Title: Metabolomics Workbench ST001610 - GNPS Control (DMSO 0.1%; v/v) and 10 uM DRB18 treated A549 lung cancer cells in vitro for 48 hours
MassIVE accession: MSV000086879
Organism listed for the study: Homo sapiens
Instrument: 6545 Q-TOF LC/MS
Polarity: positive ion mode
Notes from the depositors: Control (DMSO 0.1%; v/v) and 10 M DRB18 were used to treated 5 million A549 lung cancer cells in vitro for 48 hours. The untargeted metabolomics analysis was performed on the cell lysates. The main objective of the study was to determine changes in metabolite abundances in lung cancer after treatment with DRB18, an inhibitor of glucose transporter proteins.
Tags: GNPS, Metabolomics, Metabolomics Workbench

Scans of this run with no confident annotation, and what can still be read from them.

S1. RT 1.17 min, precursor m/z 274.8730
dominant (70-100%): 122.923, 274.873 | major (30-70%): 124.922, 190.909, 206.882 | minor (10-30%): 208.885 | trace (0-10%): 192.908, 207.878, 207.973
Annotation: Reads as inorganic or metal-containing ion.

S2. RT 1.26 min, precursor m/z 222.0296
dominant (70-100%): 86.096 [C5H12N+ (H2KO4P lost)], 162.956 [C2H5KO4P+ (C3H9N lost)] | major (30-70%): 96.921, 188.086 | minor (10-30%): 164.945, 206.101 | trace (0-10%): 180.901
Annotation: Tentatively Phosphocholine, C[N+](C)(C)CCOP(=O)([O-])O or a related isomer (C5H14NO4P, [M+K]+).
Chance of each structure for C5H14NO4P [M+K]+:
Phosphocholine, C[N+](C)(C)CCOP(=O)([O-])O (49%)
not listed (51%)

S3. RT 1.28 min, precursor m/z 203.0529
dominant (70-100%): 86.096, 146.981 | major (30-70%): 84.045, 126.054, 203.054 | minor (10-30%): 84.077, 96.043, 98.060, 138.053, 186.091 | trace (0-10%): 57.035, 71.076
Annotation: Small ions: 98.060 C5H8NO+, 84.045 C4H6NO+. Commonly read as 84.045 (glutamate or glutamine fragment), though other structures fit. Formula: undetermined. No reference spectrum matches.

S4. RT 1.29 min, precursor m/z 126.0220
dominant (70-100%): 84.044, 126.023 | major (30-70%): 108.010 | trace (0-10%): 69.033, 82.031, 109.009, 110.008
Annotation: Likely Taurine, NCCS(=O)(=O)O (C2H7NO3S, [M+H]+).

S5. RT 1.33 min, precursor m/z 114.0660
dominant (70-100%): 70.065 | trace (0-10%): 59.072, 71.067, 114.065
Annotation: Composition C4H8N3O+; not identified further. This scan alone may not settle the call.

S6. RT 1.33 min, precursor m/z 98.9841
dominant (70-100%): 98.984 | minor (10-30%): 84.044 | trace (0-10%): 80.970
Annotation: Best ion formula, uncertain: H4O4P+. Possibly formed in the source.

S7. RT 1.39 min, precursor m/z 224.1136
dominant (70-100%): 60.044 [C2H6NO+ (C6H12O5 lost)] | major (30-70%): 72.042, 83.047, 111.044 [C6H7O2+ (C2H11NO4 lost)], 129.056, 182.100, 188.092 [C8H14NO4+ (2 H2O lost)] | minor (10-30%): 55.016, 61.029 [C2H5O2+ (C6H13NO4 lost)], 84.045 [C4H6NO+ (C4H12O5 lost)], 85.027, 110.061 [C6H8NO+ (C2H10O5 lost)], 114.055 [C5H8NO2+ (C3H10O4 lost)], 128.068, 146.082 [C6H12NO3+ (C2H6O3 lost)], 164.088, 206.101 [C8H16NO5+ (H2O lost)], 207.106 | trace (0-10%): 80.047, 83.067, 112.049, 198.038
Annotation: Best ion formula, uncertain: C8H18NO6+. The call may need more than this one scan.
Chance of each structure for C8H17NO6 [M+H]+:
N-(1,3,4,5,6-pentahydroxyhexan-2-yl)acetamide, CC(=O)NC(CO)C(O)C(O)C(O)CO (28%)
N-[(2S,3R,4R,5R)-2,3,4,5,6-pentahydroxyhexyl]acetamide, CC(=O)NCC(O)C(O)C(O)C(O)CO (6%)
not listed (66%)

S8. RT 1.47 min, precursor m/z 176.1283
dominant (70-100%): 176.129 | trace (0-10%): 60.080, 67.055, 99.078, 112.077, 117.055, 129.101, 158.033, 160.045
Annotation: Composition C8H18NO3+; not identified further.
